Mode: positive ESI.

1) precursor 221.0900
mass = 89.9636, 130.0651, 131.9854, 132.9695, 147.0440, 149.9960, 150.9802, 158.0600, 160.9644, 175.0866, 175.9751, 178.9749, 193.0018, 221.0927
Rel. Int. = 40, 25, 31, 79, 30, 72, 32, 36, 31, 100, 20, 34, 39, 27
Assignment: No formula scored well. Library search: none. It comes off at 126 s.

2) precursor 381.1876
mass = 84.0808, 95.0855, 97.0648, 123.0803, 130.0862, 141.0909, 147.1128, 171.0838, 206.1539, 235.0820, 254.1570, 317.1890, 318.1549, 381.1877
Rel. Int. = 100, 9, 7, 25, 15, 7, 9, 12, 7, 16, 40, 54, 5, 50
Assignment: By mass alone: 147.1128 C6H15N2O2+, 141.0909 C8H13O2+, 130.0862 C6H12NO2+, 123.0803 C8H11O+, 97.0648 C6H9O+, 95.0855 C7H11+, 84.0808 C5H10N+. Formula candidates: C16H33N2O4S2+ 0.33. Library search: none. It comes off at 126 s.

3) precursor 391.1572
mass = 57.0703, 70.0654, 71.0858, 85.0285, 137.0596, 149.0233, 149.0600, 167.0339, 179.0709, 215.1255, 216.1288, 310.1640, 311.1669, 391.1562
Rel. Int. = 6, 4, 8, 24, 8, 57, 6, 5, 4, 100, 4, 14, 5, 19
annotation = C4H9+, -, C5H11+, C4H5O2+, C8H9O2+, C8H5O3+, C9H9O2+, C8H7O4+, -, C9H20NaO4+ (C6H8O6 lost), -, -, -, precursor
Assignment: Ion C15H28NaO10+, likely [M+Na]+ of C15H28O10; structure open. Another ion of the same compound would help confirm this. It comes off at 127 s.

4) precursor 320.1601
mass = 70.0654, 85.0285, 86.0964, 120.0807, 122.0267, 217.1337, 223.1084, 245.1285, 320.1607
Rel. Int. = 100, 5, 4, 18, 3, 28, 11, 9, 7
annotation = C4H8N+, C4H5O2+, C5H12N+, C8H10N+, -, C13H17N2O+ (C3H5NO3 lost), C11H15N2O3+ (C5H7NO lost), C14H17N2O2+ (C2H5NO2 lost), precursor
Assignment: [M+H]+ of C16H21N3O4; probably Pro-Phe-Gly, O=C(O)CNC(=O)C(Cc1ccccc1)NC(=O)C1CCCN1 or a near isomer. Likely class: Polypeptides. It comes off at 127 s.
Ranked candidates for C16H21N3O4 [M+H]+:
  Pro-Phe-Gly, O=C(O)CNC(=O)C(Cc1ccccc1)NC(=O)C1CCCN1, p=0.77
  something else, p=0.23

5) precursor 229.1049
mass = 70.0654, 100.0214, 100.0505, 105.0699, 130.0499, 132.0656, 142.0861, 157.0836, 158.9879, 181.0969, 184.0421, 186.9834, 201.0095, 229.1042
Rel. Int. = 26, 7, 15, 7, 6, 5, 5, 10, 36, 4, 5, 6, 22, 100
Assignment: By mass alone: 105.0699 C8H9+, 100.0505 C3H6N3O+, 70.0654 C4H8N+. No formula scored well. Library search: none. It comes off at 127 s.

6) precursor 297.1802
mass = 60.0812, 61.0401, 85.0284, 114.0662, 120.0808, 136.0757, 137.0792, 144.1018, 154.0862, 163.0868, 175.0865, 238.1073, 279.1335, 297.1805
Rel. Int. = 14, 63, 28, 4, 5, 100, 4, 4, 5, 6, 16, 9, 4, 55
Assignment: By mass alone: 136.0757 C8H10NO+, 120.0808 C8H10N+, 85.0284 C4H5O2+, 60.0812 C3H10N+. Formula candidates: C15H25N2O4+ 0.41. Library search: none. It comes off at 127 s.

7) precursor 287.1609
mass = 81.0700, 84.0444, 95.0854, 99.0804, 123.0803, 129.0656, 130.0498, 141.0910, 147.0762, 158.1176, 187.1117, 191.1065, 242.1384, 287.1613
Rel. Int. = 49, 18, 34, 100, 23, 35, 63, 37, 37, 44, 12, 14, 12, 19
annotation = C6H9+, C4H6NO+, C7H11+ (C6H12N2O5 lost), C6H11O+ (C7H12N2O4 lost), C8H11O+ (C5H12N2O4 lost), C5H9N2O2+ (C8H14O3 lost), C5H8NO3+ (C8H15NO2 lost), C8H13O2+ (C5H10N2O3 lost), C5H11N2O3+ (C8H12O2 lost), C8H16NO2+ (C5H7NO3 lost), -, C12H15O2+ (CH8N2O3 lost), C12H20NO4+ (CH3NO lost), precursor
Assignment: Ion C13H23N2O5+, likely [M+H]+ of C13H22N2O5; structure open. Likely class: Carboxylic acids and derivatives. It comes off at 128 s.

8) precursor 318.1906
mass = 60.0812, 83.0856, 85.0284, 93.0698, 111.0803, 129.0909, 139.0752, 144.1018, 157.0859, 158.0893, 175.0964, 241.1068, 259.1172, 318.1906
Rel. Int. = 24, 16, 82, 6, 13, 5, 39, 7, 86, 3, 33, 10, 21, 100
annotation = C3H10N+, C6H11+, C4H5O2+, C7H9+, C7H11O+, C7H13O2+ (C8H15NO4 lost), C8H11O2+ (C7H17NO4 lost), C7H14NO2+ (C8H14O4 lost), C8H13O3+ (C7H15NO3 lost), -, C8H15O4+ (C7H13NO2 lost), C12H17O5+ (C3H11NO lost), C12H19O6+ (C3H9N lost), precursor
Assignment: A weak lead: CAR 8:1;O2, C15H27NO6, [M+H]+. It comes off at 129 s.

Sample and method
Organism: Homo sapiens
Acquired on: Q Exactive
Preparation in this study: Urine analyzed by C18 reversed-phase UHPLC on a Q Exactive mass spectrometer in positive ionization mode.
Method: C18 RP-UHPLC positive mode, Q Exactive
Material: urine
Clinical group: healthy
Project: SEED Grants - - Urine
Repository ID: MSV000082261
